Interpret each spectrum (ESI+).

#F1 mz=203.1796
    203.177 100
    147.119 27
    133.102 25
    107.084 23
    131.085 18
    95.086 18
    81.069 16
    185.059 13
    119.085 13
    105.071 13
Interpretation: By mass alone: 131.085 C10H11+, 119.085 C9H11+, 95.086 C7H11+, 81.069 C6H9+. Elutes at 4.7 min.

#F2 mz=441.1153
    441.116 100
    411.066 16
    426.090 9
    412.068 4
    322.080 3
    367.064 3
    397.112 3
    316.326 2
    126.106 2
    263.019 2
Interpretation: Best ion formula, uncertain: C21H22NaO9+. Elutes at 5.7 min.

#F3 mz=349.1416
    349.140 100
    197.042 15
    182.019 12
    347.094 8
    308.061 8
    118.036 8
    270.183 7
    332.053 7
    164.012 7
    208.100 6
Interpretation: Best ion formula, uncertain: C20H22NaO4+. Another ion of the same compound would help confirm this. Elutes at 4.8 min.

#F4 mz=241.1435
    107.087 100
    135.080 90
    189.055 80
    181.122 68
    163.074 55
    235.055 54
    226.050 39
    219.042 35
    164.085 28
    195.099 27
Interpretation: Best ion formula, uncertain: C13H21O4+. A better scan would help confirm this. Some main peaks are unassigned, so the spectrum may be mixed. Elutes at 5.6 min.

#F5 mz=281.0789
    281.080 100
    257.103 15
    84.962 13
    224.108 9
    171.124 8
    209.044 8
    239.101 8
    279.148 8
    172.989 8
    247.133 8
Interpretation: Best ion formula, uncertain: C15H14NaO4+. A better scan would help confirm this. Elutes at 5.2 min.

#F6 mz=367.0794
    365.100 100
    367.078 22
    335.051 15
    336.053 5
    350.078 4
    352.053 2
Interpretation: Best ion formula, uncertain: C18H16NaO7+. A better scan would help confirm this. Some main peaks are unassigned, so the spectrum may be mixed. Elutes at 4.9 min.

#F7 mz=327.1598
    327.160 100 C20H23O4+ precursor
    131.049 40 C9H7O+
    285.114 16
    271.097 15 C16H15O4+ (C4H8 lost)
    239.070 14 C15H11O3+ (C5H12O lost)
    196.133 14
    297.113 14 C18H17O4+ (C2H6 lost)
    165.092 14 C10H13O2+
    241.049 10 C14H9O4+ (C6H14 lost)
    240.075 10
Interpretation: Likely formula C20H22O4 ([M+H]+, ion C20H23O4+). Elutes at 5.1 min.
Ranked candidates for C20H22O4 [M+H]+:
  Dentatin, C=CC(C)(C)c1c2c(c(OC)c3ccc(=O)oc13)C=CC(C)(C)O2 (0.47)
  Pulverochromenol, CC(C)=CCc1c2c(cc3c(=O)cc(CO)oc13)C=CC(C)(C)O2 (0.06)
  not listed (0.47)

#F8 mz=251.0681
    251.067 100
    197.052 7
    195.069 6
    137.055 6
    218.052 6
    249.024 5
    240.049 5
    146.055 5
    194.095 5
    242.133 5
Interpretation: The ion is C14H12NaO3+. Another ion of the same compound would help confirm this. Elutes at 5.4 min.

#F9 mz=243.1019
    243.103 100 C15H15O3+ precursor
    189.053 58 C11H9O3+ (C4H6 lost)
    187.040 27 C11H7O3+ (C4H8 lost)
    131.048 24
    201.057 19
    159.044 14 C10H7O2+ (C5H8O lost)
    173.059 12 C11H9O2+ (C4H6O lost)
    175.037 12
    213.056 9
    190.058 7
Interpretation: The ion is C15H15O3+. A better scan would help confirm this. Elutes at 5.0 min.
Ranked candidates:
  Auraptenol, C=C(C)C(O)Cc1c(OC)ccc2ccc(=O)oc12 as [M+H-H2O]+ (0.28)
  Micromarin F, COc1ccc2ccc(=O)oc2c1CC=C(C)CO as [M+H-H2O]+ (0.06)
  Meranzin, COc1ccc2ccc(=O)oc2c1CC(O)C(C)(C)O as [M+H-2H2O]+ (0.06)
  not listed (0.60)

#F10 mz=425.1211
    425.122 100 C21H22NaO8+ precursor
    395.074 39 C19H16NaO8+ (C2H6 lost)
    410.095 8 C20H19NaO8+•
    396.077 7
    411.099 3
    413.084 1
    229.085 1
Interpretation: Likely Nobiletin, COc1ccc(-c2cc(=O)c3c(OC)c(OC)c(OC)c(OC)c3o2)cc1OC (C21H22O8, [M+Na]+). Elutes at 5.2 min.
Ranked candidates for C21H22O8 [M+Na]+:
  Nobiletin, COc1ccc(-c2cc(=O)c3c(OC)c(OC)c(OC)c(OC)c3o2)cc1OC (0.72)
  not listed (0.28)

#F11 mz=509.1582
    281.079 100 C15H14NaO4+
    251.069 55 C14H12NaO3+
    299.086 24
    282.083 23
    265.083 17 C15H14NaO3+
    269.078 11 C14H14NaO4+
    300.084 10
    253.143 10
    185.114 8
    266.088 8
Interpretation: Likely formula C29H26O7 ([M+Na]+, ion C29H26NaO7+). A better scan would help confirm this. Elutes at 5.0 min.

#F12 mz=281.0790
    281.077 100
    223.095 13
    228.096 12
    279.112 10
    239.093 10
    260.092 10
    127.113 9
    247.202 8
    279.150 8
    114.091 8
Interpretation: Best ion formula, uncertain: C15H14NaO4+. A better scan would help confirm this. Elutes at 5.2 min.

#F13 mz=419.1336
    419.134 100 C21H23O9+ precursor
    389.087 44 C19H17O9+ (C2H6 lost)
    390.086 15
    404.107 11
    374.061 9
    331.047 4
    229.080 4
    191.112 3
    313.036 3
    343.055 3
Interpretation: Likely formula C21H22O9 ([M+H]+, ion C21H23O9+). Elutes at 4.8 min.

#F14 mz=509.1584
    281.079 100 C15H14NaO4+
    251.070 45 C16H11O3+
    265.084 27 C15H14NaO3+
    282.082 23
    299.084 15
    149.024 13
    252.073 13
    302.069 10
    506.345 8
    507.222 7
Interpretation: Likely formula C29H26O7 ([M+Na]+, ion C29H26NaO7+). A better scan would help confirm this. Elutes at 4.8 min.

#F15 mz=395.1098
    395.110 100 C20H20NaO7+ precursor
    365.063 35 C18H14NaO7+ (C2H6 lost)
    380.085 8 C19H17NaO7+•
    366.064 7
    381.090 2
    367.071 1
Interpretation: Likely Tangeritin, COc1ccc(-c2cc(=O)c3c(OC)c(OC)c(OC)c(OC)c3o2)cc1 or a close isomer (C20H20O7, [M+Na]+). Class: Flavonoids. Elutes at 5.7 min.
Ranked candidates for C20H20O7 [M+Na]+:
  Tangeritin, COc1ccc(-c2cc(=O)c3c(OC)c(OC)c(OC)c(OC)c3o2)cc1 (0.40)
  5,6,7,8-tetramethoxy-2-(2-methoxyphenyl)chromen-4-one, COc1ccccc1-c1cc(=O)c2c(OC)c(OC)c(OC)c(OC)c2o1 (0.05)
  Sinensetin, COc1ccc(-c2cc(=O)c3c(OC)c(OC)c(OC)cc3o2)cc1OC (0.04)
  not listed (0.51)

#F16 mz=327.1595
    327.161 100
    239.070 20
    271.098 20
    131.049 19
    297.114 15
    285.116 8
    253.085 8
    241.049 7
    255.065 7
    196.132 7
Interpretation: Mass differences fit C4H8 to 271.098. Elutes at 5.1 min.

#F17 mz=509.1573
    281.078 100 C15H14NaO4+
    251.069 38 C16H11O3+
    282.083 19
    299.088 18 C15H16NaO5+
    265.083 9 C15H14NaO3+
    269.080 8 C16H13O4+
    507.223 8
    252.073 7
    329.217 5
    259.098 5
Interpretation: Likely formula C29H26O7 ([M+Na]+, ion C29H26NaO7+). A better scan would help confirm this. Elutes at 4.8 min.

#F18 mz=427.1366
    427.137 100 C21H24NaO8+ precursor
    263.053 23 C11H12NaO6+
    425.121 12
    412.108 6
    248.025 4
    233.007 3
    396.118 3 C20H21NaO7+•
    397.077 3
    264.052 3
    425.216 2
Interpretation: Likely formula C21H24O8 ([M+Na]+, ion C21H24NaO8+). Elutes at 5.1 min.
Ranked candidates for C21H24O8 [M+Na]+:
  Citromitin, COc1ccc(C2CC(=O)c3c(OC)c(OC)c(OC)c(OC)c3O2)cc1OC (0.14)
  COc1c(C)cc(C2CC(=O)c3c(OC)c(OC)c(OC)c(OC)c3O2)cc1O (0.06)
  COCOc1ccc(C2CC(=O)c3c(OCOC)cc(OCOC)cc3O2)cc1 (0.03)
  not listed (0.77)

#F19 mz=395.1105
    395.112 100 C20H20NaO7+ precursor
    365.063 38 C18H14NaO7+ (C2H6 lost)
    380.086 15 C19H17NaO7+•
    293.104 6
    366.071 6 C18H15NaO7+•
    367.067 2
    123.114 2
    175.053 1
    235.247 1
    372.060 1
Interpretation: Likely Tangeritin, COc1ccc(-c2cc(=O)c3c(OC)c(OC)c(OC)c(OC)c3o2)cc1 or a close isomer (C20H20O7, [M+Na]+). Class: Flavonoids. Elutes at 5.7 min.
Ranked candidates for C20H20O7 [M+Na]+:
  Tangeritin, COc1ccc(-c2cc(=O)c3c(OC)c(OC)c(OC)c(OC)c3o2)cc1 (0.38)
  5,6,7,8-tetramethoxy-2-(2-methoxyphenyl)chromen-4-one, COc1ccccc1-c1cc(=O)c2c(OC)c(OC)c(OC)c(OC)c2o1 (0.05)
  Sinensetin, COc1ccc(-c2cc(=O)c3c(OC)c(OC)c(OC)cc3o2)cc1OC (0.04)
  not listed (0.53)

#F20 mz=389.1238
    389.124 100 C20H21O8+ precursor
    359.076 47 C18H15O8+ (C2H6 lost)
    360.079 9
    374.099 6 C19H18O8+•
    253.067 5
    151.075 4 C9H11O2+
    349.142 4
    344.051 4
    331.080 3 C17H15O7+ (C3H6O lost)
    373.095 2
Interpretation: Tentatively COc1ccc(-c2oc3c(OC)c(OC)cc(OC)c3c(=O)c2O)cc1OC or a related isomer (C20H20O8, [M+H]+). Class: Flavonoids. Elutes at 5.0 min.
Ranked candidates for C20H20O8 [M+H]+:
  COc1ccc(-c2oc3c(OC)c(OC)cc(OC)c3c(=O)c2O)cc1OC (0.23)
  5-Hydroxy-3,7,8,3',4'-pentamethoxyflavone, COc1ccc(-c2oc3c(OC)c(OC)cc(O)c3c(=O)c2OC)cc1OC (0.15)
  not listed (0.62)

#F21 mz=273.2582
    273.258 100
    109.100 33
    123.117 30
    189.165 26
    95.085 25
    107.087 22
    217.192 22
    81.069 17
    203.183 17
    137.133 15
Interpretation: The ion is C20H33+. Elutes at 5.2 min.

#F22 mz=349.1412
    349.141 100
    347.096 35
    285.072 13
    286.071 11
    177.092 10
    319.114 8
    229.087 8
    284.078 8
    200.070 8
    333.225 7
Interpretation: The ion is C20H22NaO4+. Another ion of the same compound would help confirm this. Elutes at 4.8 min.

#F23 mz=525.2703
    277.217 100 C18H29O2+
    278.220 24
    259.205 20 C18H27O+
    133.101 11 C10H13+
    265.085 9 C17H13O3+
    175.149 7 C13H19+
    137.096 6 C9H13O+
    203.143 5 C14H19O+
    121.100 5
    281.079 5 C17H13O4+
Interpretation: Best ion formula, uncertain: C27H41O10+. A better scan would help confirm this. Elutes at 4.7 min.

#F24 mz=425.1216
    425.122 100 C21H22NaO8+ precursor
    395.075 32 C19H16NaO8+ (C2H6 lost)
    410.099 8
    396.078 7
    411.104 2
    397.079 1
Interpretation: Likely formula C21H22O8 ([M+Na]+, ion C21H22NaO8+). A better scan would help confirm this. Elutes at 5.2 min.

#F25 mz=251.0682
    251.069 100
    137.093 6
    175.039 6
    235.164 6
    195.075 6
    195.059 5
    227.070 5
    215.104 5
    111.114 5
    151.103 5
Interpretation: The ion is C14H12NaO3+. Another ion of the same compound would help confirm this. Elutes at 5.4 min.

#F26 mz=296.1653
    296.165 100 C19H22NO2+ precursor
    131.049 93 C9H7O+
    135.081 63 C9H11O+
    166.124 42
    132.052 8
    136.085 5
    274.058 4
    120.059 4
    103.054 4 C8H7+
    105.068 3
Interpretation: Best ion formula, uncertain: C19H22NO2+. A better scan would help confirm this. Elutes at 5.7 min.

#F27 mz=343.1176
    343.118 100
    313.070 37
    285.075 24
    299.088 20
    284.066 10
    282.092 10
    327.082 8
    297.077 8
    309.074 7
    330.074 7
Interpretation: The ion is C19H19O6+. A better scan would help confirm this. Elutes at 5.4 min.

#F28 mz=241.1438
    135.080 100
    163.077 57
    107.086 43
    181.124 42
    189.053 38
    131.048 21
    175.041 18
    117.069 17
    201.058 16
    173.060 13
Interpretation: Best ion formula, uncertain: C13H21O4+. A better scan would help confirm this. Elutes at 5.7 min.

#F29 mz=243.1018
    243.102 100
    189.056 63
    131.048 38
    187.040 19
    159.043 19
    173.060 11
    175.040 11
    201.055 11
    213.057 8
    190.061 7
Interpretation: The ion is C15H15O3+. A better scan would help confirm this. Elutes at 5.0 min.

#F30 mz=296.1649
    131.049 100 C9H7O+
    135.080 71 C9H11O+
    296.165 55 C19H22NO2+ precursor
    166.123 25 C10H16NO+
    103.054 8 C8H7+ (piece *C=Cc1ccccc1)
    136.084 8
    132.053 6
    105.069 6
    167.126 4
    120.056 2
Interpretation: Likely Herclavine, COc1ccc(CCN(C)C(=O)C=Cc2ccccc2)cc1 (C19H21NO2, [M+H]+). Class: Cinnamic acids and derivatives. Elutes at 5.7 min.
Ranked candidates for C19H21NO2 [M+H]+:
  Herclavine, COc1ccc(CCN(C)C(=O)C=Cc2ccccc2)cc1 (0.77)
  not listed (0.23)

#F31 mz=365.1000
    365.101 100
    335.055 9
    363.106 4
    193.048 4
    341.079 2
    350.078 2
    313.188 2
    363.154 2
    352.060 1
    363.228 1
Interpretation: Best ion formula, uncertain: C19H18NaO6+. Elutes at 4.9 min.

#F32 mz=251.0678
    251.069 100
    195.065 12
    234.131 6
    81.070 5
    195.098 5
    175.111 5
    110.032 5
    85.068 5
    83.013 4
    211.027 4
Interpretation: By mass alone: 83.013 C4H3O2+, 81.070 C6H9+. Elutes at 4.7 min.

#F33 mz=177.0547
    149.022 100 C8H5O3+ (C2H4 lost)
    177.056 37 C10H9O3+ precursor
    145.031 33
    112.048 14
    117.022 13
    144.998 12
    146.035 10
Interpretation: Best ion formula, uncertain: C10H9O3+. Elutes at 5.0 min.
Ranked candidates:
  Monoethyl phthalate, CCOC(=O)c1ccccc1C(=O)O as [M+H-H2O]+ (0.20)
  COC(=O)C=Cc1cccc2c1O2 as [M+H]+ (0.05)
  not listed (0.75)

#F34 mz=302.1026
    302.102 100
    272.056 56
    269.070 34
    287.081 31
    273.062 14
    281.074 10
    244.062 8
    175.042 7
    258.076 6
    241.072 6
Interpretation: Likely formula C16H15NO5 ([M+H]+, ion C16H16NO5+). Elutes at 5.0 min.

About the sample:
Sample origin: Citrus sinensis
Acquired on: maXis 4G
Preparation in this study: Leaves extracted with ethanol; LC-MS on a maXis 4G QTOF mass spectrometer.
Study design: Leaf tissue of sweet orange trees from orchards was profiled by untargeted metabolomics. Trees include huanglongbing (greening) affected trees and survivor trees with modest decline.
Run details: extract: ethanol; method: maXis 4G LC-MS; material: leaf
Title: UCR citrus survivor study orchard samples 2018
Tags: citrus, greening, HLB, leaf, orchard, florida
